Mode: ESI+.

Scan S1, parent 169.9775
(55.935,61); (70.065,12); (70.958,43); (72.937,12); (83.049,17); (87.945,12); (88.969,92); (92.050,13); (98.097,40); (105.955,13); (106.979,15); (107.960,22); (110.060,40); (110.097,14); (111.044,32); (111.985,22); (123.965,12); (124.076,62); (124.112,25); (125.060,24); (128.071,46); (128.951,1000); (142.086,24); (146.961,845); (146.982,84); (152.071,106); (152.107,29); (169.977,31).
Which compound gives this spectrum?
Reads as inorganic or metal-containing ion. tR 79 s.

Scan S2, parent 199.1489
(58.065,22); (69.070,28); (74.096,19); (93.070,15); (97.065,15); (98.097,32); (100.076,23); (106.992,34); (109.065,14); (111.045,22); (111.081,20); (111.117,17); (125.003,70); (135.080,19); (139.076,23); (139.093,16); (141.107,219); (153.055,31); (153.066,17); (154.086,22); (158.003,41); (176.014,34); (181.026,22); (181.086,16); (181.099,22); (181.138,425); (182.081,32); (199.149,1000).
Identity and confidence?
Ion formula probably C15H19+. The call may need more than this one scan. tR 72 s.

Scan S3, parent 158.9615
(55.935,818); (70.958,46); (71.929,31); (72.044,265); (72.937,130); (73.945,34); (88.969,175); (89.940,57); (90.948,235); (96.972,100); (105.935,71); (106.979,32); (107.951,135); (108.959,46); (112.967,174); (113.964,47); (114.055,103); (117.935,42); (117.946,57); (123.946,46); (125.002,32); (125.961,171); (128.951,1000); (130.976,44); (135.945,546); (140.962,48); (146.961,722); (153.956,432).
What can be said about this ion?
Reads as inorganic or metal-containing ion. tR 60 s.

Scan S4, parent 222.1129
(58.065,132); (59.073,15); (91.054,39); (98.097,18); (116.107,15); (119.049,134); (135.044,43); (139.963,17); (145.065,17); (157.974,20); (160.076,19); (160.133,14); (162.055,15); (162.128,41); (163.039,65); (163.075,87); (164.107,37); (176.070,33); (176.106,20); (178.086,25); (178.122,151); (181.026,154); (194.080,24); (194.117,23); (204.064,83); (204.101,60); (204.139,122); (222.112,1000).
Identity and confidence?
Likely formula C12H15NO3 ([M+H]+, ion C12H16NO3+). tR 71 s.
Peak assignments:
222.112 precursor
204.101 C12H14NO2+ (loss of H2O)
194.117 C11H16NO2+ (loss of CO)
194.080 C10H12NO3+ (loss of C2H4)
178.122 C11H16NO+ (loss of CO2)
178.086 C10H12NO2+ (loss of C2H4O)
176.106 C11H14NO+ (loss of CH2O2)
176.070 C10H10NO2+ (loss of C2H6O)
164.107 C10H14NO+ (loss of C2H2O2)
163.075 C10H11O2+ (loss of C2H5NO)
163.039 C9H7O3+ (loss of C3H9N)
162.055 C9H8NO2+ (loss of C3H8O)
160.076 C10H10NO+ (loss of C2H6O2)
145.065 C10H9O+ (loss of C2H7NO2)
135.044 C8H7O2+ (loss of C4H9NO)
119.049 C8H7O+ (loss of C4H9NO2)
98.097 C6H12N+ (loss of C6H4O3)
91.054 C7H7+ (loss of C5H9NO3)
58.065 C3H8N+ (loss of C9H8O3)

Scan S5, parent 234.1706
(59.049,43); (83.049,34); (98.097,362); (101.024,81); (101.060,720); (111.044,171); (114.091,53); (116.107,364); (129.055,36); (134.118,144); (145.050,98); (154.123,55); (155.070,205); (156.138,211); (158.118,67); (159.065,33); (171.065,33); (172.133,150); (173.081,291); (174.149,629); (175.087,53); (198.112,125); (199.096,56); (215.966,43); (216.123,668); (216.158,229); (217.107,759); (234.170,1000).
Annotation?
Likely formula C11H23NO4 ([M+H]+, ion C11H24NO4+). Likely class: Carboxylic acids and derivatives. tR 81 s.
Peak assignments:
234.170 precursor
216.158 C11H22NO3+ (loss of H2O)
174.149 C9H20NO2+ (loss of C2H4O2)
172.133 C9H18NO2+ (loss of C2H6O2)
158.118 C8H16NO2+ (loss of C3H8O2)
156.138 C9H18NO+ (loss of C2H6O3)
154.123 C9H16NO+ (loss of C2H8O3)
134.118 C6H16NO2+ (loss of C5H8O2)
116.107 C6H14NO+ (loss of C5H10O3)
114.091 C6H12NO+ (loss of C5H12O3)
111.044 C6H7O2+ (loss of C5H17NO2)
101.060 C5H9O2+ (loss of C6H15NO2)
101.024 C4H5O3+ (loss of C7H19NO)
98.097 C6H12N+ (loss of C5H12O4)
83.049 C5H7O+ (loss of C6H17NO3)
59.049 C3H7O+ (loss of C8H17NO3)

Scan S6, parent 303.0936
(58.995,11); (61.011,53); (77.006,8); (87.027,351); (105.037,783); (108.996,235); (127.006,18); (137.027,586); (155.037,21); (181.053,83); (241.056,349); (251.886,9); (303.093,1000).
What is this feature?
Formula candidates: C12H20N2O3PS+ (score 0.30, explains 98%). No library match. tR 61 s.

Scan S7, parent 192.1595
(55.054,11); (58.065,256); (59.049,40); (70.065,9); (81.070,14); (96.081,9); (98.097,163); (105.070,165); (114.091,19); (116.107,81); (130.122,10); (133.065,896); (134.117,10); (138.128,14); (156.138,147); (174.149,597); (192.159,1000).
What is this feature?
Composition C9H22NO3+; not identified further. Likely class: Organonitrogen compounds. tR 72 s.
Peak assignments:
192.159 precursor
174.149 C9H20NO2+ (loss of H2O)
156.138 C9H18NO+ (loss of 2 H2O)
116.107 C6H14NO+ (loss of C3H8O2)
105.070 C8H9+ (loss of CH13NO3)
98.097 C6H12N+ (loss of C3H10O3)
59.049 C3H7O+ (loss of C6H15NO2)
58.065 C3H8N+ (loss of C6H14O3)

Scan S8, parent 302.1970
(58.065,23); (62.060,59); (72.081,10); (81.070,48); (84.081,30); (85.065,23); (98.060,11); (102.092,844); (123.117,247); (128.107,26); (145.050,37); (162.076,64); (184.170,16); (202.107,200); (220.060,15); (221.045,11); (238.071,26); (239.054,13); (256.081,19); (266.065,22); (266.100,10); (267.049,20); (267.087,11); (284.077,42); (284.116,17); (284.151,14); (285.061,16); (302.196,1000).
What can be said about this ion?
[M+H]+ of C15H27NO5; a weak lead is CC1(C)CC(OC(=O)CCC(=O)O)CC(C)(C)N1CCO or something close to it. tR 67 s.
Peak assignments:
302.196 precursor
202.107 C9H16NO4+ (loss of C6H12O)
162.076 C6H12NO4+ (loss of C9H16O)
145.050 C6H9O4+ (loss of C9H19NO)
123.117 C9H15+ (loss of C6H13NO5)
102.092 C5H12NO+
81.070 C6H9+
62.060 C2H8NO+
Chance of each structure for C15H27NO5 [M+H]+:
CC1(C)CC(O)CC(C)(C)N1CCOC(=O)CCC(=O)O 0.30
CC1(C)CC(OC(=O)CCC(=O)O)CC(C)(C)N1CCO 0.30
not listed 0.40

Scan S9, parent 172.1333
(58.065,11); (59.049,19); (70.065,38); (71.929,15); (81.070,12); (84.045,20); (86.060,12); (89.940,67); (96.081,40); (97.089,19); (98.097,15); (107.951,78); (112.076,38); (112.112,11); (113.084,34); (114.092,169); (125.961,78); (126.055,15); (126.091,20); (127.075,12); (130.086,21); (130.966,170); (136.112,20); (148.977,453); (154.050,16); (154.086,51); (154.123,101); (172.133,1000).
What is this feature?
Composition C9H18NO2+; not identified further. tR 77 s.

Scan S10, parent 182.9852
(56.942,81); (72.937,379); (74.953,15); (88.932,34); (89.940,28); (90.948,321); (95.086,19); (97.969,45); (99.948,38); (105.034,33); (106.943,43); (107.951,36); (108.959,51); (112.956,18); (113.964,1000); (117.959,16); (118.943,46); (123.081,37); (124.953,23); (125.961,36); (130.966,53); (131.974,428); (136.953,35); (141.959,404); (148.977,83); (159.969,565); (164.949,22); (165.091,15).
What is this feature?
Reads as inorganic or metal-containing ion. tR 61 s.

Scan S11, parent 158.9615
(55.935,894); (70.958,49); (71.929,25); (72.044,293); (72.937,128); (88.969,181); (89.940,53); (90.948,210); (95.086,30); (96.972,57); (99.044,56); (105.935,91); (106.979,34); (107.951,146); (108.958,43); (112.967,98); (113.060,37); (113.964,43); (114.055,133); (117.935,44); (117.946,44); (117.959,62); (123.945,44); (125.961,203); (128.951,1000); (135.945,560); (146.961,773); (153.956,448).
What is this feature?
Reads as inorganic or metal-containing ion. tR 90 s.

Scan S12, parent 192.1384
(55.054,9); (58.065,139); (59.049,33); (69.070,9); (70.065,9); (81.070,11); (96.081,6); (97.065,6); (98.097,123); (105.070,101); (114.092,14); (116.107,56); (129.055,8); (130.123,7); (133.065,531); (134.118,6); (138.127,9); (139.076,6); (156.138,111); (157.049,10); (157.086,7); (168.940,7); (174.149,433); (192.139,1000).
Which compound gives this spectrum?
Ion formula probably C12H18NO+. This scan alone may not settle the call. tR 95 s.
Peak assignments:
192.139 precursor
133.065 C9H9O+ (loss of C3H9N)
116.107 C6H14NO+ (loss of C6H4)
105.070 C8H9+ (loss of C4H9NO)
98.097 C6H12N+ (loss of C6H6O)
59.049 C3H7O+ (loss of C9H11N)
58.065 C3H8N+ (loss of C9H10O)
Chance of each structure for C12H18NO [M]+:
(4-acetylphenyl)methyl-trimethylazanium, CC(=O)c1ccc(C[N+](C)(C)C)cc1 0.38
trimethyl-(2-oxo-3-phenylpropyl)azanium, C[N+](C)(C)CC(=O)Cc1ccccc1 0.04
trimethyl-(2-oxo-1-phenylpropyl)azanium, CC(=O)C(c1ccccc1)[N+](C)(C)C 0.04
not listed 0.54

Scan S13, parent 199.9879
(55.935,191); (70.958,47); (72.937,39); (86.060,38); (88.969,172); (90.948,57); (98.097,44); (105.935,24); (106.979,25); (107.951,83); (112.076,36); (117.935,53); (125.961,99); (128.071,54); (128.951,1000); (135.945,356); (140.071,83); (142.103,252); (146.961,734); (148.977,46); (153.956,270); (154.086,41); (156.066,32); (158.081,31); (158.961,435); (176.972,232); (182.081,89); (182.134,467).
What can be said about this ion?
Reads as inorganic or metal-containing ion. tR 76 s.

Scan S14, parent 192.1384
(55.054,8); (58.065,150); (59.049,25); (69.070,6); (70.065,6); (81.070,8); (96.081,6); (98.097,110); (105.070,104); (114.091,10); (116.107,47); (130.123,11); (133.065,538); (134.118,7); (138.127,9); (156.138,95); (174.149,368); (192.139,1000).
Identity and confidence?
Composition C12H18NO+; not identified further. This scan alone may not settle the call. tR 67 s.
Peak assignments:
192.139 precursor
133.065 C9H9O+ (loss of C3H9N)
116.107 C6H14NO+ (loss of C6H4)
105.070 C8H9+ (loss of C4H9NO)
98.097 C6H12N+ (loss of C6H6O)
59.049 C3H7O+ (loss of C9H11N)
58.065 C3H8N+ (loss of C9H10O)
Chance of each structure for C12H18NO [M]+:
(4-acetylphenyl)methyl-trimethylazanium, CC(=O)c1ccc(C[N+](C)(C)C)cc1 0.38
trimethyl-(2-oxo-3-phenylpropyl)azanium, C[N+](C)(C)CC(=O)Cc1ccccc1 0.04
trimethyl-(2-oxo-1-phenylpropyl)azanium, CC(=O)C(c1ccccc1)[N+](C)(C)C 0.04
not listed 0.54

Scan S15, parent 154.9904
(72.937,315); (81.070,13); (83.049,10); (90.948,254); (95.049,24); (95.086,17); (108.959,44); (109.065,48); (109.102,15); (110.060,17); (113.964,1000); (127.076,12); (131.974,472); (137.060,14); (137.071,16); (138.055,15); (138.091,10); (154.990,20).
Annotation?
Reads as inorganic or metal-containing ion. tR 75 s.

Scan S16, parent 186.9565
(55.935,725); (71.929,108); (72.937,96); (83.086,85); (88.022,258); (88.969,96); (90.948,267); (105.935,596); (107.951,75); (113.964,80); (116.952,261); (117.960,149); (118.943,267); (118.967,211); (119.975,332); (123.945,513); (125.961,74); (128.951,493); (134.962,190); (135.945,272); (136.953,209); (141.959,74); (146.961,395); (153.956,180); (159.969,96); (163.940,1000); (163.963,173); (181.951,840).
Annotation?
Reads as inorganic or metal-containing ion. tR 63 s.

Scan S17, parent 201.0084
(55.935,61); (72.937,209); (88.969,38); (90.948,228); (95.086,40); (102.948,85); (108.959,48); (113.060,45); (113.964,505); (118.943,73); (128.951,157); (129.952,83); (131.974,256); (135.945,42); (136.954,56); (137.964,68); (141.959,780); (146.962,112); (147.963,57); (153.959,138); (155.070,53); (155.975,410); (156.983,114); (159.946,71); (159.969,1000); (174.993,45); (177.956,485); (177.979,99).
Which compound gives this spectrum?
Reads as inorganic or metal-containing ion. tR 101 s.

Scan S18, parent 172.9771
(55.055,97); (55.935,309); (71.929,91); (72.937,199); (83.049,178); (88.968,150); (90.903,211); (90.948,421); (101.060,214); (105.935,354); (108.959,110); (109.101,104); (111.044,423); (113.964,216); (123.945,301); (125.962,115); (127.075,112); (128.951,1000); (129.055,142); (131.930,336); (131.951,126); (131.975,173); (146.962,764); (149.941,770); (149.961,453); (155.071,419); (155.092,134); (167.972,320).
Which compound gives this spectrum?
Reads as inorganic or metal-containing ion. tR 60 s.

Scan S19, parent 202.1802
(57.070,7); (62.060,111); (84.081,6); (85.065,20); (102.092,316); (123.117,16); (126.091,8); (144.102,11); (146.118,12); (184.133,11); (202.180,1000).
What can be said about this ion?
[M+H]+ of C11H23NO2, probably 4-Hydroxy-1-(2-hydroxyethyl)-2,2,6,6-tetramethylpiperidine, CC1(C)CC(O)CC(C)(C)N1CCO. Likely class: Piperidines. tR 65 s.
Peak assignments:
202.180 precursor
123.117 C9H15+ (loss of C2H9NO2)
102.092 C5H12NO+ (loss of C6H12O)
85.065 C5H9O+ (loss of C6H15NO)
62.060 C2H8NO+ (loss of C9H16O)
Chance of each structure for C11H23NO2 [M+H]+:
4-Hydroxy-1-(2-hydroxyethyl)-2,2,6,6-tetramethylpiperidine, CC1(C)CC(O)CC(C)(C)N1CCO 0.78
1-(2-hydroxyethyl)-2,2,5,6-tetramethylpiperidin-4-ol, CC1C(O)CC(C)(C)N(CCO)C1C 0.04
1-(2-hydroxyethyl)-2,2,5,5-tetramethylpiperidin-4-ol, CC1(C)CN(CCO)C(C)(C)CC1O 0.04
not listed 0.14

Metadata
Source given for the study: Cyanobacteria
Acquired on: Q Exactive
Study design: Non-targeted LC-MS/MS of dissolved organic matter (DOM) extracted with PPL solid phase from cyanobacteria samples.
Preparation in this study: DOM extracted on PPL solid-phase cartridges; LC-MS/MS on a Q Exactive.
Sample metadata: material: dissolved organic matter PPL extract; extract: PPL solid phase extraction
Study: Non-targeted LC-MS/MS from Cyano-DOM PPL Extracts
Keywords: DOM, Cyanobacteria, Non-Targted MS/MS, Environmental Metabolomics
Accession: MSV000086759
